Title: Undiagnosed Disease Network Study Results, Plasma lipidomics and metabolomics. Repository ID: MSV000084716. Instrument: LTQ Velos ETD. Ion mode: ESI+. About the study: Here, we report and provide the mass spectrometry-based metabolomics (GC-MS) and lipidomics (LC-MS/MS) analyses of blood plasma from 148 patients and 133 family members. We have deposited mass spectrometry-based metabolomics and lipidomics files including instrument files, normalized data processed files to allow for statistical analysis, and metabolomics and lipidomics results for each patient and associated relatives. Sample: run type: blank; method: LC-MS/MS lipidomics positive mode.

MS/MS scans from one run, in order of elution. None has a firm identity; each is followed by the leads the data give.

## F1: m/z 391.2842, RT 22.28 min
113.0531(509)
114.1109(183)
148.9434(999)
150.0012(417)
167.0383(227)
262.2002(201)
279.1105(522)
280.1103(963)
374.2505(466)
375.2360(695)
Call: Tentative composition C24H39O4+. A better scan would help confirm this. Much of the strong signal is not assigned to this ion.

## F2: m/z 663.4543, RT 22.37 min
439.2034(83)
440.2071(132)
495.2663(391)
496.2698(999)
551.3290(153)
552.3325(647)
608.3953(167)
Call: Likely Tris(2,4-di-tert-butylphenyl)phosphate, CC(C)(C)c1ccc(OP(=O)(Oc2ccc(C(C)(C)C)cc2C(C)(C)C)Oc2ccc(C(C)(C)C)cc2C(C)(C)C)c(C(C)(C)C)c1 (C42H63O4P, [M+H]+).

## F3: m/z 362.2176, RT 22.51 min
99.0741(153)
101.0640(89)
113.0221(95)
123.0975(88)
157.1017(121) (C12H13+)
302.2679(131)
326.3423(149)
327.1721(200)
344.2441(393)
345.2156(999)
Call: The ion is C17H32NO7+. A better scan would help confirm this.

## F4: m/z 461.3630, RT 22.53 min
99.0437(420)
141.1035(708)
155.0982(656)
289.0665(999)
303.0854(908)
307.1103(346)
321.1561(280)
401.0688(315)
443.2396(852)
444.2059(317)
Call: The ion is C29H49O4+. A better scan would help confirm this. Much of the strong signal is not assigned to this ion.

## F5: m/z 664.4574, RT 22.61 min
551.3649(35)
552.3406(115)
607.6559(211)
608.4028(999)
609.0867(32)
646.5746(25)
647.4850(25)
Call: Tentative composition C42H64O4P+. What was isolated is the M+1 isotope of that ion.

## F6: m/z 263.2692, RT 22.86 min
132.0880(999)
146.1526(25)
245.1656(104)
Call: Tentative composition C14H35N2O2+. A better scan would help confirm this.

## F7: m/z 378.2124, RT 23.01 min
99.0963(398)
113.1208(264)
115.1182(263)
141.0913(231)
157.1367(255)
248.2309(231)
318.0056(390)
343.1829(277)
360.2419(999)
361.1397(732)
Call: Tentative composition C17H32NO8+. A better scan would help confirm this.

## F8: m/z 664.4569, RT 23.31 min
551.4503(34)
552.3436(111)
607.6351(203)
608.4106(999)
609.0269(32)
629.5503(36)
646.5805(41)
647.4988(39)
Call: Tentative composition C42H64O4P+. What was isolated is the M+1 isotope of that ion.

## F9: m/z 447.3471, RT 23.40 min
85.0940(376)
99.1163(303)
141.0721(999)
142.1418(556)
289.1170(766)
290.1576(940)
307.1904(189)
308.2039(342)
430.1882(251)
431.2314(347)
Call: Tentative composition C28H47O4+. Much of the strong signal is not assigned to this ion.

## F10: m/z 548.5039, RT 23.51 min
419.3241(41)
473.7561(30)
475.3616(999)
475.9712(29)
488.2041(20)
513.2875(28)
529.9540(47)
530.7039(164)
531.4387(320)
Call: The ion is C35H66NO3+. A better scan would help confirm this. Much of the strong signal is not assigned to this ion.

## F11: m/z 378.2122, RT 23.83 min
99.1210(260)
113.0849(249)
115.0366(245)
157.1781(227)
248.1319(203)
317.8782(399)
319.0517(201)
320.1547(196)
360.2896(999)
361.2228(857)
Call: Tentative composition C17H32NO8+. A better scan would help confirm this.

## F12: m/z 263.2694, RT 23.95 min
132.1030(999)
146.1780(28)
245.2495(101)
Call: Tentative composition C14H35N2O2+. A better scan would help confirm this.

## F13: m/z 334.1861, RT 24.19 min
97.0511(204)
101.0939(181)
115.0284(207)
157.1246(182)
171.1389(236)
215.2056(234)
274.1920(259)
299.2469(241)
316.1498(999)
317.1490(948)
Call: By mass alone: 97.0511 C3H5N4+. Formula: undetermined. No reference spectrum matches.

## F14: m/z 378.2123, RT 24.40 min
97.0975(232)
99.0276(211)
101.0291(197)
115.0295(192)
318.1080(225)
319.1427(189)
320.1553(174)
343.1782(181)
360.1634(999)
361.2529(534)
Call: Tentative composition C17H32NO8+. A better scan would help confirm this.

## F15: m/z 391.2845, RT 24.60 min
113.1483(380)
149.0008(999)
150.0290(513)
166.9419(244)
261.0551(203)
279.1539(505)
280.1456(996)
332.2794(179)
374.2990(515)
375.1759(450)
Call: Tentative composition C24H39O4+. Much of the strong signal is not assigned to this ion.

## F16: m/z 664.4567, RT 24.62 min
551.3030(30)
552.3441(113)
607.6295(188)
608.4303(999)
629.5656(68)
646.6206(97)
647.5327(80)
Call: Candidate ion formulas, none certain: C34H67NO9P+ 0.24. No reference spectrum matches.

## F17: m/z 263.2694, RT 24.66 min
104.9923(38)
132.1384(999) (C7H18NO+)
146.1542(22)
Call: Tentative composition C14H35N2O2+.

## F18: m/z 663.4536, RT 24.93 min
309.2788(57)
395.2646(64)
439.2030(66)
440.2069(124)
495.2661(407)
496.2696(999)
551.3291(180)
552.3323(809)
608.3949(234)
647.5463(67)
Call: Likely Tris(2,4-di-tert-butylphenyl)phosphate, CC(C)(C)c1ccc(OP(=O)(Oc2ccc(C(C)(C)C)cc2C(C)(C)C)Oc2ccc(C(C)(C)C)cc2C(C)(C)C)c(C(C)(C)C)c1 (C42H63O4P, [M+H]+).

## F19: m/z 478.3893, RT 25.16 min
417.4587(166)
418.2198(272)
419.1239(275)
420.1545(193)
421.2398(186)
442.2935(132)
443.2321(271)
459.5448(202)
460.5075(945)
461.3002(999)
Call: Tentative composition C29H52NO4+. A better scan would help confirm this.

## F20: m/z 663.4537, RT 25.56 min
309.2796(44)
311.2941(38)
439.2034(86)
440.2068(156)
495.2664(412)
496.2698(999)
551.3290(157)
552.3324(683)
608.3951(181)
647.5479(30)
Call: Likely Tris(2,4-di-tert-butylphenyl)phosphate, CC(C)(C)c1ccc(OP(=O)(Oc2ccc(C(C)(C)C)cc2C(C)(C)C)Oc2ccc(C(C)(C)C)cc2C(C)(C)C)c(C(C)(C)C)c1 (C42H63O4P, [M+H]+).

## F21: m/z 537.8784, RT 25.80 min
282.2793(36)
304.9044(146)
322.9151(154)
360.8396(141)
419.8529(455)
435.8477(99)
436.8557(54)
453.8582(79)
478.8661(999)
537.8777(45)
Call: Reads as inorganic or metal-containing ion.

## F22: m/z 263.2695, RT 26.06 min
104.9924(25)
132.1384(999) (C7H18NO+)
Call: Tentative composition C14H35N2O2+.

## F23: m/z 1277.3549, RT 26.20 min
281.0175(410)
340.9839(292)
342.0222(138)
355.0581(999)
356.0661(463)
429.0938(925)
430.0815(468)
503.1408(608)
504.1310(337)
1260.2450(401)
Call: Reads as siloxane background ion. A better scan would help confirm this.

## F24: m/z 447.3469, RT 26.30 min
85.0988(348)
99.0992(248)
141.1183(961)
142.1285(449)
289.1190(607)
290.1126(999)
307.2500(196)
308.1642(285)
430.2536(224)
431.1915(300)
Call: Tentative composition C28H47O4+. A better scan would help confirm this. Much of the strong signal is not assigned to this ion.

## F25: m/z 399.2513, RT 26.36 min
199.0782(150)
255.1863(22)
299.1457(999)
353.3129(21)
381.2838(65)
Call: The ion is C18H40O7P+. A better scan would help confirm this. Much of the strong signal is not assigned to this ion.

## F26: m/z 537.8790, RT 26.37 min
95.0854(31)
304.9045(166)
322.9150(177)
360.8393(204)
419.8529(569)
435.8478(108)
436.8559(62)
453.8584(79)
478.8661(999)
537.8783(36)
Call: Reads as inorganic or metal-containing ion.

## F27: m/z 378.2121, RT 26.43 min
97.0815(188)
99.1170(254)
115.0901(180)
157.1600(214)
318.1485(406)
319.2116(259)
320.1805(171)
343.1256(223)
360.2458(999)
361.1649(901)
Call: By mass alone: 99.1170 C7H15+. Formula: undetermined. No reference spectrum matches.

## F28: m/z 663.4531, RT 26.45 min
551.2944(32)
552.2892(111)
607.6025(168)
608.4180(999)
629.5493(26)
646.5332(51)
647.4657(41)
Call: Tentative composition C42H64O4P+. A better scan would help confirm this.

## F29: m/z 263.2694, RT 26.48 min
104.9924(26)
132.1385(999) (C7H18NO+)
146.1542(22)
Call: Tentative composition C14H35N2O2+.

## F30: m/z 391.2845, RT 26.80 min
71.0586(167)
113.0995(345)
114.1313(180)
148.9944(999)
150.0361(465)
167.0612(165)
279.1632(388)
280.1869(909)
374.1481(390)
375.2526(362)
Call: Tentative composition C24H39O4+. Much of the strong signal is not assigned to this ion.

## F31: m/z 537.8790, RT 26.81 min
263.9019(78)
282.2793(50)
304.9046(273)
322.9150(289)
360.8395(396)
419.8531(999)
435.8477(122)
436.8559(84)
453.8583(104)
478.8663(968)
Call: Reads as inorganic or metal-containing ion.

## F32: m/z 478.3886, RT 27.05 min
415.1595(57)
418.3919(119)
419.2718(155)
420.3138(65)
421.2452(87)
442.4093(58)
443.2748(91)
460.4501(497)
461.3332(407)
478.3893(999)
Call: Tentative composition C29H52NO4+. A better scan would help confirm this.

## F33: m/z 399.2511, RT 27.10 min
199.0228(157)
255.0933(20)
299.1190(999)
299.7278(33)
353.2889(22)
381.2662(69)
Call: The ion is C18H40O7P+. A better scan would help confirm this. Much of the strong signal is not assigned to this ion.

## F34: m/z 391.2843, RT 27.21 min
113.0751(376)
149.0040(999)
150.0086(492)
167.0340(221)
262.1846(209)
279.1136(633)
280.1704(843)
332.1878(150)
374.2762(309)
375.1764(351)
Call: Tentative composition C24H39O4+. Much of the strong signal is not assigned to this ion.
